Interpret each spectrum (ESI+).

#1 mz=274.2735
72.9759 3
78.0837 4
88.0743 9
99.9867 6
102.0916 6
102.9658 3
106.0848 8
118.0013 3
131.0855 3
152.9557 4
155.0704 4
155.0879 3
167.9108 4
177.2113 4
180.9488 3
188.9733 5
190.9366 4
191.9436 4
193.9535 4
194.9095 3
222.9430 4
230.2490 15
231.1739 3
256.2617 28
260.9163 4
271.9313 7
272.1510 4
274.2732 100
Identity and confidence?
Ion formula probably C16H36NO2+. Eluted at 5.2 min.

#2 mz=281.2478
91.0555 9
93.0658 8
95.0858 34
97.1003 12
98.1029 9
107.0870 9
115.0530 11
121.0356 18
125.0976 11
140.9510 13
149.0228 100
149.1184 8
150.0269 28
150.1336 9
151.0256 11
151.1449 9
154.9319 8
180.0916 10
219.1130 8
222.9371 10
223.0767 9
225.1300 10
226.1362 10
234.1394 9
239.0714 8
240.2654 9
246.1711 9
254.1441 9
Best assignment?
Ion formula probably C18H33O2+. Some main peaks are unassigned, so the spectrum may be mixed. Eluted at 7.5 min.

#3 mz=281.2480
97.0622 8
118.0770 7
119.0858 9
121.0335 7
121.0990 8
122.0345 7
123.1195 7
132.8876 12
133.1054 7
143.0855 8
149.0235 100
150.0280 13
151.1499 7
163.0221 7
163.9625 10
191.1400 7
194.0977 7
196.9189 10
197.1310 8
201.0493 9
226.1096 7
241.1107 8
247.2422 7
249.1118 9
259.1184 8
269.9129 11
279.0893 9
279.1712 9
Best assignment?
Ion formula probably C18H33O2+. A better scan would help confirm this. Some main peaks are unassigned, so the spectrum may be mixed. Eluted at 7.7 min.

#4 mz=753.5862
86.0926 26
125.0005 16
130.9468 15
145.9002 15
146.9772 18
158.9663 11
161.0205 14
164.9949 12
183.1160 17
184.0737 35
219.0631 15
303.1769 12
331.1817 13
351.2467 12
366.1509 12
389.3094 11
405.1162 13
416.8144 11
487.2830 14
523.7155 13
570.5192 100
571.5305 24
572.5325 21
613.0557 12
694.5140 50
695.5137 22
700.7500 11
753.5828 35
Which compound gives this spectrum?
Ion formula probably C41H83N2NaO6P+. Eluted at 7.9 min.
Assigned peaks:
- m/z 694.5140 C38H74NNaO6P+
- m/z 695.5137 C37H73N2NaO6P+
- m/z 753.5828 precursor

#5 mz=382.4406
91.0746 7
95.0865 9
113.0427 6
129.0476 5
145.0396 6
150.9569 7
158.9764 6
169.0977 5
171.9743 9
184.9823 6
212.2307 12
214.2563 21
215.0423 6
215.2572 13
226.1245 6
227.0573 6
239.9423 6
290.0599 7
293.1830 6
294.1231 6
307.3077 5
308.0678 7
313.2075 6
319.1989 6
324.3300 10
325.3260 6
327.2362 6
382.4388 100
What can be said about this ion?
No confident formula. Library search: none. Eluted at 8.4 min.

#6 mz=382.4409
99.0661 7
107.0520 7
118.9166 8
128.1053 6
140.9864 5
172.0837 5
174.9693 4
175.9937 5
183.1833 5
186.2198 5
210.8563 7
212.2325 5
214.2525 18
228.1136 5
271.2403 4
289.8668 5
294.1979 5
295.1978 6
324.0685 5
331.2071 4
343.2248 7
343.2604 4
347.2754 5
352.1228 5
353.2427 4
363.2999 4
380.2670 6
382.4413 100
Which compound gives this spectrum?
Ion formula probably C26H56N+. Eluted at 8.4 min.

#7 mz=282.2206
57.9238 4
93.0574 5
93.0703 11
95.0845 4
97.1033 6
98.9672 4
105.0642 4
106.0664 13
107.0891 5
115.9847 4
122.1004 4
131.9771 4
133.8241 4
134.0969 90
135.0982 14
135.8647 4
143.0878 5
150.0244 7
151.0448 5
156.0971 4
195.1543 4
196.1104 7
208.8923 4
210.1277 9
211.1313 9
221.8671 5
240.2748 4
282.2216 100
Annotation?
Tentatively DBDPA, CC(C)(C)c1ccc(Nc2ccc(C(C)(C)C)cc2)cc1 (C20H27N, [M+H]+). Class: Benzene and substituted derivatives. Eluted at 8.5 min.
Structure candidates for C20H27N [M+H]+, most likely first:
- DBDPA, CC(C)(C)c1ccc(Nc2ccc(C(C)(C)C)cc2)cc1, p=52%
- N-phenyl-4-(2,4,4-trimethylpentan-2-yl)aniline, CC(C)(C)CC(C)(C)c1ccc(Nc2ccccc2)cc1, p=17%
- other, p=31%
Assigned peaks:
- m/z 93.0703 C7H9+
- m/z 106.0664 C7H8N+
- m/z 134.0969 C9H12N+
- m/z 196.1104 C14H14N+
- m/z 210.1277 C15H16N+
- m/z 282.2216 precursor

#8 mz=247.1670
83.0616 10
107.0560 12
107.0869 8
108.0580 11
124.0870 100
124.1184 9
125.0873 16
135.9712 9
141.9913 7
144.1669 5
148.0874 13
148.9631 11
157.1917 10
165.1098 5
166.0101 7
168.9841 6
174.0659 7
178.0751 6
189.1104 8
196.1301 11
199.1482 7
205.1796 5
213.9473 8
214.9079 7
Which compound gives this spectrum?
Ion formula probably C12H19N6+. A better scan would help confirm this. Eluted at 8.7 min.
Assigned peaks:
- m/z 83.0616 C4H7N2+
- m/z 107.0869 C8H11+
- m/z 124.0870 C6H10N3+
- m/z 148.0874 C8H10N3+

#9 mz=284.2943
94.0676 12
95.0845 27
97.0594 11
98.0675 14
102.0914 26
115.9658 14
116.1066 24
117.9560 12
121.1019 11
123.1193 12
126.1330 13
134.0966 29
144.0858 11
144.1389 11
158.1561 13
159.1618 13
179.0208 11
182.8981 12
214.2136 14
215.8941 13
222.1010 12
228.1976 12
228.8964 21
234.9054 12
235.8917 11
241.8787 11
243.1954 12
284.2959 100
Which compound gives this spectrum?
Ion formula probably C18H38NO+. Eluted at 8.8 min.

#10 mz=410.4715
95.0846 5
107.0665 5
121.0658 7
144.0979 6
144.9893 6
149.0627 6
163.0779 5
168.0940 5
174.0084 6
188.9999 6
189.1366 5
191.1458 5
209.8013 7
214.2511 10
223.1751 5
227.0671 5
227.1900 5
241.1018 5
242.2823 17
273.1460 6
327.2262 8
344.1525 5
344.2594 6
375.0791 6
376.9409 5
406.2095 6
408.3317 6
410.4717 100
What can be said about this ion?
Ion formula probably C28H60N+. Eluted at 9.1 min.

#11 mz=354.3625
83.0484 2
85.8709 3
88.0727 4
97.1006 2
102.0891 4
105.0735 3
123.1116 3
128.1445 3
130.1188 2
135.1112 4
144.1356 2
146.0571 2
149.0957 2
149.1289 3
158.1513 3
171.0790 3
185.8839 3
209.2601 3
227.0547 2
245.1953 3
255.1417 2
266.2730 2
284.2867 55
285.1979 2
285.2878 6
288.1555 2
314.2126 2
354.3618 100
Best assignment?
No confident formula. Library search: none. Eluted at 9.9 min.

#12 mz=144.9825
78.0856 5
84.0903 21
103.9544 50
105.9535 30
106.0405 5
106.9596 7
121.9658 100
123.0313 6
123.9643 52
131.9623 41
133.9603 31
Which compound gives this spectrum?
Reads as inorganic or metal-containing ion. Eluted at 10.7 min.

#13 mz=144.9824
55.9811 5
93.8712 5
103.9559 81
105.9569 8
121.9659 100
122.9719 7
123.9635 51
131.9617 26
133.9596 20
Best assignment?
Reads as inorganic or metal-containing ion. Eluted at 11.2 min.

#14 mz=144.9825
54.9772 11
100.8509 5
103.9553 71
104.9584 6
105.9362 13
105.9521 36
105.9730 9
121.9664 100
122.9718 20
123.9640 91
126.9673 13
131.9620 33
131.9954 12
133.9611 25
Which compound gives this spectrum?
Reads as inorganic or metal-containing ion. Eluted at 11.7 min.

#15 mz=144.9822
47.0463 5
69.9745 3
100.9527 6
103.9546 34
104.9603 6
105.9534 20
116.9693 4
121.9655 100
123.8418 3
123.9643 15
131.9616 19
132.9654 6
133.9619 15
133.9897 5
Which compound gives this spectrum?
Reads as inorganic or metal-containing ion. Eluted at 12.8 min.

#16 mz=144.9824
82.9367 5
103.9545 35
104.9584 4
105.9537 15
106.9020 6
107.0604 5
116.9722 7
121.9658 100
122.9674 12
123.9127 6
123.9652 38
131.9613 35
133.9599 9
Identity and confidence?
Reads as inorganic or metal-containing ion. Eluted at 13.3 min.

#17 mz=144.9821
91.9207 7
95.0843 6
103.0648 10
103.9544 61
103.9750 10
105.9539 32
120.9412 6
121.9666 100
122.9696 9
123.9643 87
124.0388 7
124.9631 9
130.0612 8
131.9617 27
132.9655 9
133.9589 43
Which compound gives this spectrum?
Reads as inorganic or metal-containing ion. Eluted at 13.8 min.

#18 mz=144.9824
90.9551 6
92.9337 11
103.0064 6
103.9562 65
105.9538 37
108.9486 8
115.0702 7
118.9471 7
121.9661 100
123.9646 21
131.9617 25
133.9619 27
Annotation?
Reads as inorganic or metal-containing ion. Eluted at 13.9 min.

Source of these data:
MS platform: maXis
Run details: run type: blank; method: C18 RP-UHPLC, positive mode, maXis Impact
Dataset: Breast Milk metabolomics - Solvent Screen
MassIVE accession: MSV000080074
